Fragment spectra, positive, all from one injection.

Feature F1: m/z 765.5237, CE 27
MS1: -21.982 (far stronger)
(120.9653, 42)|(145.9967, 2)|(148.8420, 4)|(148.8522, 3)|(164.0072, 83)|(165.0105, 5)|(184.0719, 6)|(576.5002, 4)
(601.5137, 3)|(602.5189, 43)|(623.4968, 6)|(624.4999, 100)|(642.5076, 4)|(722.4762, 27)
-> The ion is C41H76NNaO8P+. Likely class: Glycerophospholipids. The selected precursor is its M+1 isotope peak. (p = 0.96). Retention time: 11.3 min.

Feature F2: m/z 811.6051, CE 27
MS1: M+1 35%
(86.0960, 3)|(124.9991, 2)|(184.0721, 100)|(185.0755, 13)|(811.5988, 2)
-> Lipid PC 38:4 (C46H84NO8P, [M+H]+); chains and positions are not fixed. The selected precursor is its M+1 isotope peak. (p = 0.93). Retention time: 11.3 min.

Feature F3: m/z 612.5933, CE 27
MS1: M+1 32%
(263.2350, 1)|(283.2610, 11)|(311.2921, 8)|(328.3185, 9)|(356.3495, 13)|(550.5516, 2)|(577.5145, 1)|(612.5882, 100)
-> The ion is C38H78NO4+. A better scan would help confirm this. (p = 0.92). Retention time: 11.4 min.
Assigned peaks: 612.5882 C38H78NO4+ (precursor) | 550.5516 C36H72NO2+ (C2H6O2 lost) | 356.3495 C22H46NO2+ | 328.3185 C20H42NO2+ | 311.2921 C20H39O2+ | 283.2610 C18H35O2+ | 263.2350 C18H31O+

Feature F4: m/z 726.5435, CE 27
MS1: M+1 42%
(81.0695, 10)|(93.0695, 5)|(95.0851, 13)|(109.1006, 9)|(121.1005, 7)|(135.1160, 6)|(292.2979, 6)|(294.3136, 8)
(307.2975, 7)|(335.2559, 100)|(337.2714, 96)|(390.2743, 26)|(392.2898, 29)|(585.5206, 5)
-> Tentatively the lipid PE O-36:4 (C41H76NO7P, [M+H]+). (p = 0.52). Retention time: 11.5 min.
Assigned peaks: 585.5206 C39H69O3+ (C2H8NO4P lost) | 337.2714 C21H37O3+ | 335.2559 C21H35O3+ | 307.2975 C21H39O+ | 294.3136 C20H40N+ | 292.2979 C20H38N+ | 135.1160 C10H15+ | 121.1005 C9H13+ | 109.1006 C8H13+ | 95.0851 C7H11+ | 93.0695 C7H9+ | 81.0695 C6H9+

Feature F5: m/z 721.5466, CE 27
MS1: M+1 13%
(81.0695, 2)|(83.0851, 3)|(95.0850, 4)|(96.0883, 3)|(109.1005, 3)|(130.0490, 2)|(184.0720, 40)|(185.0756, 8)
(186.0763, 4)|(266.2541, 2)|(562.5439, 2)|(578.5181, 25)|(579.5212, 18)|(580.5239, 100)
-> Neutral losses: C2H8NO4P to 580.5239. Tentative formulas, best first: C38H78N2O8P+, score 0.09. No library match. Retention time: 11.5 min.

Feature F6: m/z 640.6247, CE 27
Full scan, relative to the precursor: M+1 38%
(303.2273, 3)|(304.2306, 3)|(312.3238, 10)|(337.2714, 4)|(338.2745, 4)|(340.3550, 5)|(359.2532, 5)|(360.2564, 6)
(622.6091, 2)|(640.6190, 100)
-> Likely formula C40H81NO4 ([M+H]+, ion C40H82NO4+). Retention time: 11.6 min.

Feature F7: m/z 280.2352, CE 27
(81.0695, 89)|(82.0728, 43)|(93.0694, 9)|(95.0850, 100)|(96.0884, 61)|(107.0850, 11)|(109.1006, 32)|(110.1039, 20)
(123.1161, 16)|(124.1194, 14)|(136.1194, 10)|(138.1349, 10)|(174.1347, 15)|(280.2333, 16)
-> Likely the lipid FA 18:3 (C18H30O2, [M+H]+). The selected precursor is its M+1 isotope peak. (p = 0.75). Retention time: 11.7 min.

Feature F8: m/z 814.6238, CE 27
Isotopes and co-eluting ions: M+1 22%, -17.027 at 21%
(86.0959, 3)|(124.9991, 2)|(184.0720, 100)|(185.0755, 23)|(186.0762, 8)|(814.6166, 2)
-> Likely the lipid PC 38:3 (C46H86NO8P, [M+H]+). The selected precursor is its M+2 isotope peak. (p = 0.81). Retention time: 11.9 min.

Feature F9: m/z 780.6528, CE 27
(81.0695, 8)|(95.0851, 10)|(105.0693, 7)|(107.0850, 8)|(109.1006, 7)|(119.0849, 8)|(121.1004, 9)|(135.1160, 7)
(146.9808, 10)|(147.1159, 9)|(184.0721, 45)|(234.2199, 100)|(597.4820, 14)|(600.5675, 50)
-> Small ions: 147.1159 C11H15+, 135.1160 C10H15+, 121.1004 C9H13+, 119.0849 C9H11+, 109.1006 C8H13+, 107.0850 C8H11+, 105.0693 C8H9+, 95.0851 C7H11+, 81.0695 C6H9+. No formula scored well. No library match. The spectrum may be mixed. Retention time: 12.2 min.

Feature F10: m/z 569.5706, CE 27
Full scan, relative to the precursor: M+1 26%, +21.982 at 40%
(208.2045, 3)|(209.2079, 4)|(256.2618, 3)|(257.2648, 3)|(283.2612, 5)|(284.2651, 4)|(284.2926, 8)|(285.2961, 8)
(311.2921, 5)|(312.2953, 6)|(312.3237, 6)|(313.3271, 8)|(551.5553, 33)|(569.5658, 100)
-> The ion is C36H74NO3+. The selected precursor is its M+1 isotope peak. Retention time: 12.3 min.

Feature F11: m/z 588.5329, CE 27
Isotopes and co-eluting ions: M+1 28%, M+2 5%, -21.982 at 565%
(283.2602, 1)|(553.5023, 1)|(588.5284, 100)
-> Tentatively the lipid Cer 36:1;O2 (C36H71NO3, [M+Na]+). This ion alone may not settle the call. (p = 0.60). Retention time: 12.4 min.
Assigned peaks: 588.5284 C36H71NNaO3+ (precursor) | 283.2602 C18H35O2+

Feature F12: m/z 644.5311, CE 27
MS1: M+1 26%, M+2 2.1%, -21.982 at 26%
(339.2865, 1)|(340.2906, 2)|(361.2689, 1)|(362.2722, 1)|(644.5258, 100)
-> The ion is C39H72NaO5+. The selected precursor is its M+1 isotope peak. Retention time: 12.5 min.

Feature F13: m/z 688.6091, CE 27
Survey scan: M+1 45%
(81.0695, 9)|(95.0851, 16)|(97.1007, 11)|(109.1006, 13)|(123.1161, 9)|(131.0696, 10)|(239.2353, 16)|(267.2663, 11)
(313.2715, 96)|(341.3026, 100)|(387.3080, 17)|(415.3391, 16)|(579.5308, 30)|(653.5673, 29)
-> [M+NH4]+ of C40H78O7; a weak lead is CCCCCCCCCCCCCCCCCC(=O)OCC(CO)OC(CO)COC(=O)CCCCCCCCCCCCCCC or something close to it. Likely class: Glycerolipids. (p = 0.51). Retention time: 12.6 min.
Assigned peaks: 653.5673 C40H77O6+ (H2O + NH3 lost) | 579.5308 C37H71O4+ (C3H11NO3 lost) | 415.3391 C24H47O5+ | 387.3080 C22H43O5+ | 341.3026 C21H41O3+ | 313.2715 C19H37O3+ | 267.2663 C18H35O+ | 239.2353 C16H31O+ | 131.0696 C6H11O3+ | 123.1161 C9H15+ | 109.1006 C8H13+ | 97.1007 C7H13+ | 95.0851 C7H11+ | 81.0695 C6H9+
Possible structures for C40H78O7 [M+NH4]+ (probability): CCCCCCCCCCCCCCCCCC(=O)OCC(O)COCC(O)COC(=O)CCCCCCCCCCCCCCC (in silico), p=0.06 | CCCCCCCCCCCCCCCCCC(=O)OCC(COC(=O)CCCCCCCCCCCCCCC)OCC(O)CO, p=0.06 | CCCCCCCCCCCCCCCCCC(=O)OCC(CO)OC(CO)COC(=O)CCCCCCCCCCCCCCC, p=0.05 | CCCCCCCCCCCCCCCCCC(=O)OCC(COCC(O)CO)OC(=O)CCCCCCCCCCCCCCC (in silico), p=0.03 | something else, p=0.80

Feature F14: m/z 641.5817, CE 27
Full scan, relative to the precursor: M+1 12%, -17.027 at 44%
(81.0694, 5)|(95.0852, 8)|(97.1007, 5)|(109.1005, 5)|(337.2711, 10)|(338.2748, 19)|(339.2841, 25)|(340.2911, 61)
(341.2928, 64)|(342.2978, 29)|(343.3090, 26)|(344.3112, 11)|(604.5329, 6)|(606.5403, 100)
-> Tentative composition C38H77N2O5+. This ion alone may not settle the call. (p = 0.83). Retention time: 12.6 min.
Assigned peaks: 606.5403 C38H72NO4+ (H2O + NH3 lost) | 343.3090 C23H39N2+ | 341.2928 C23H37N2+ | 337.2711 C21H37O3+ | 109.1005 C8H13+ | 97.1007 C7H13+ | 95.0852 C7H11+ | 81.0694 C6H9+

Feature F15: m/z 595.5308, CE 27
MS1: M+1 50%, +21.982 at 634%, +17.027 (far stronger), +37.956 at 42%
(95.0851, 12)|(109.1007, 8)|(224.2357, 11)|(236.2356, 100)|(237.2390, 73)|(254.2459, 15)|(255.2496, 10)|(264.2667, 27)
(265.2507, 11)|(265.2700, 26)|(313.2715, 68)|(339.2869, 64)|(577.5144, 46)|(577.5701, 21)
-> The ion is C37H71O5+. Some main peaks are unassigned, so the spectrum may be mixed. Retention time: 12.6 min.

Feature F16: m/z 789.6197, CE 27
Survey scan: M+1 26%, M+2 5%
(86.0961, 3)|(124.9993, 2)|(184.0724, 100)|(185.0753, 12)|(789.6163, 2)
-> Likely the lipid PC 36:1 (C44H86NO8P, [M+H]+). The selected precursor is its M+1 isotope peak. (p = 0.83). Retention time: 12.6 min.

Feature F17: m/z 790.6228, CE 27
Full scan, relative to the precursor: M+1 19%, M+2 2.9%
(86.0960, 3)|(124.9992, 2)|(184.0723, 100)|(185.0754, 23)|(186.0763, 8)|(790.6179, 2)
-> Likely the lipid PC 36:1 (C44H86NO8P, [M+H]+). The selected precursor is its M+2 isotope peak. (p = 0.79). Retention time: 12.7 min.

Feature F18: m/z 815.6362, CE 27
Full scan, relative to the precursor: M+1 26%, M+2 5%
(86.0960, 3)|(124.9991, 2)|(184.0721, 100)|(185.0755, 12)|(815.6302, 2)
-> Likely the lipid PC 38:2 (C46H88NO8P, [M+H]+). The selected precursor is its M+1 isotope peak. (p = 0.85). Retention time: 12.7 min.

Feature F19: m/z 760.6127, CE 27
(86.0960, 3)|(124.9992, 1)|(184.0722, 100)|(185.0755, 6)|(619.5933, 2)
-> Tentatively the lipid PE O-38:2 (C43H84NO7P, [M+H]+). The selected precursor is its M+2 isotope peak. (p = 0.62) The spectrum may be mixed. Retention time: 12.7 min.

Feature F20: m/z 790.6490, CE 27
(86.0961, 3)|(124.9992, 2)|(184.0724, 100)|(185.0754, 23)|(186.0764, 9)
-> Likely the lipid PC O-36:2 (C44H86NO7P, [M+NH4]+). The selected precursor is its M+1 isotope peak. (p = 0.73) The spectrum may be mixed. Retention time: 12.8 min.

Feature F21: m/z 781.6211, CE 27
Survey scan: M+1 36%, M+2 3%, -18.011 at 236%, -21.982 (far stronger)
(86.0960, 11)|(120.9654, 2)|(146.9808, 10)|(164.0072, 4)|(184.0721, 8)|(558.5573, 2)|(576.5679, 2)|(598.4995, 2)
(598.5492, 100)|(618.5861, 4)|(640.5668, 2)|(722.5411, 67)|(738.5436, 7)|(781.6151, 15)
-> Likely formula C43H87N2O6P ([M+Na]+, ion C43H87N2NaO6P+). Likely class: Sphingolipids. (p = 0.88). Retention time: 12.8 min.
Assigned peaks: 781.6151 C43H87N2NaO6P+ (precursor) | 722.5411 C40H78NNaO6P+ (C3H9N lost) | 146.9808 C2H5NaO4P+ | 86.0960 C5H12N+

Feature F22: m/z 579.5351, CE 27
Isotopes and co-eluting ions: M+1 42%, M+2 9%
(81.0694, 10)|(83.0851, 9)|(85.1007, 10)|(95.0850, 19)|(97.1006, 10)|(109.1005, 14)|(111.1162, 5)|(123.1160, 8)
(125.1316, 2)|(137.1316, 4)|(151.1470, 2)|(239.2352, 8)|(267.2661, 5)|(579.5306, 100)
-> Likely formula C37H72O5 ([M+H-H2O]+, ion C37H71O4+). (p = 0.87). Retention time: 13.0 min.
Assigned peaks: 579.5306 C37H71O4+ (precursor) | 267.2661 C18H35O+ | 239.2352 C16H31O+ | 151.1470 C11H19+ | 137.1316 C10H17+ | 125.1316 C9H17+ | 123.1160 C9H15+ | 111.1162 C8H15+ | 109.1005 C8H13+ | 97.1006 C7H13+ | 95.0850 C7H11+ | 85.1007 C6H13+ | 83.0851 C6H11+ | 81.0694 C6H9+

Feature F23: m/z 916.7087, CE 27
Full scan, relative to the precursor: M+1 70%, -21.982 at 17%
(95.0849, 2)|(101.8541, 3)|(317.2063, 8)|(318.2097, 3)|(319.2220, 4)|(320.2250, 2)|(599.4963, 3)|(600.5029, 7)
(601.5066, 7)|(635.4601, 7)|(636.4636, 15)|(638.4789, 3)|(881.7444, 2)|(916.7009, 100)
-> Tentative composition C57H96NaO7+. Retention time: 13.2 min.

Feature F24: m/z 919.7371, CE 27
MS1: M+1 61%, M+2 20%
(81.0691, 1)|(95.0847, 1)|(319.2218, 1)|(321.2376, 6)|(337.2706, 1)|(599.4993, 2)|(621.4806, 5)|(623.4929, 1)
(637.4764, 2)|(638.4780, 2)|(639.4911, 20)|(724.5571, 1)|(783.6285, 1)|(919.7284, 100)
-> Tentative composition C57H100NaO7+. Retention time: 13.2 min.
Assigned peaks: 919.7284 C57H100NaO7+ (precursor) | 321.2376 C18H34NaO3+ | 319.2218 C18H32NaO3+

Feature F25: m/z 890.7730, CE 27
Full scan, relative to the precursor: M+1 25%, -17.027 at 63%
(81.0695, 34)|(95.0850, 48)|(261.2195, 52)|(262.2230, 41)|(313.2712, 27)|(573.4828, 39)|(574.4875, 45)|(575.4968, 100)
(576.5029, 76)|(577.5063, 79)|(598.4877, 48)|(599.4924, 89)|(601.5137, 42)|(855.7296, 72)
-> Tentative composition C55H104NO7+. Likely class: Glycerolipids. (p = 0.87). Retention time: 13.4 min.
Assigned peaks: 601.5137 C39H69O4+ | 575.4968 C37H67O4+ | 573.4828 C37H65O4+ | 313.2712 C19H37O3+ | 261.2195 C18H29O+ | 95.0850 C7H11+ | 81.0695 C6H9+

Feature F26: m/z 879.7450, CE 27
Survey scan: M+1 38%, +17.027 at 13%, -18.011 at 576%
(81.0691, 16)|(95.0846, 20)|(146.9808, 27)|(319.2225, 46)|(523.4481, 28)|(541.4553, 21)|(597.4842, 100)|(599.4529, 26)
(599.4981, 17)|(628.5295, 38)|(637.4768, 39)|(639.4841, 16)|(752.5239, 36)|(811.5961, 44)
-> Likely formula C57H98O6 ([M+H]+, ion C57H99O6+). Likely class: Glycerolipids. (p = 0.89). Retention time: 13.4 min.
Assigned peaks: 637.4768 C41H65O5+ | 599.4981 C39H67O4+ | 597.4842 C39H65O4+ | 541.4553 C36H61O3+ | 523.4481 C36H59O2+ | 319.2225 C20H31O3+ | 95.0846 C7H11+ | 81.0691 C6H9+

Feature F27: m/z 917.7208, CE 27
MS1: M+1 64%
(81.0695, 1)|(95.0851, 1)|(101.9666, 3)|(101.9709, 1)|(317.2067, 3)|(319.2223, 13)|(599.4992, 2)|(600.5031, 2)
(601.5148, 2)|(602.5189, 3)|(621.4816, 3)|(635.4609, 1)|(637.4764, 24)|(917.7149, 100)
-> Tentative composition C57H98NaO7+. Retention time: 13.4 min.

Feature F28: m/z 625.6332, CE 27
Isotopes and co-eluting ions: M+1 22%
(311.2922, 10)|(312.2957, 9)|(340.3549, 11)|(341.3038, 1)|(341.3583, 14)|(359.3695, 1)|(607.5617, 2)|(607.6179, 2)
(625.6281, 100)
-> The ion is C40H82NO3+. The selected precursor is its M+1 isotope peak. Retention time: 13.5 min.

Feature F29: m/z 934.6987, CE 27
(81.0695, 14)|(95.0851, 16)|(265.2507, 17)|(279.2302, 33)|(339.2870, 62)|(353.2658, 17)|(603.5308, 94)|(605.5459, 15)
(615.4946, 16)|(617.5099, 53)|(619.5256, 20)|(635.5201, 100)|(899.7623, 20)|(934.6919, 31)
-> Small ions: 95.0851 C7H11+, 81.0695 C6H9+. No formula scored well. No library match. The spectrum may be mixed. Retention time: 13.6 min.

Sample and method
Sample origin: Helicoverpa armigera
Mass spectrometer: Thermo Fusion Tribrid Orbitrap
Treatment: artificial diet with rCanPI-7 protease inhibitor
Method: positive mode
Time: early response (0.5-6 h)
Medium: artificial diet
Material: whole larvae
Sample metadata: sample source: Early
Data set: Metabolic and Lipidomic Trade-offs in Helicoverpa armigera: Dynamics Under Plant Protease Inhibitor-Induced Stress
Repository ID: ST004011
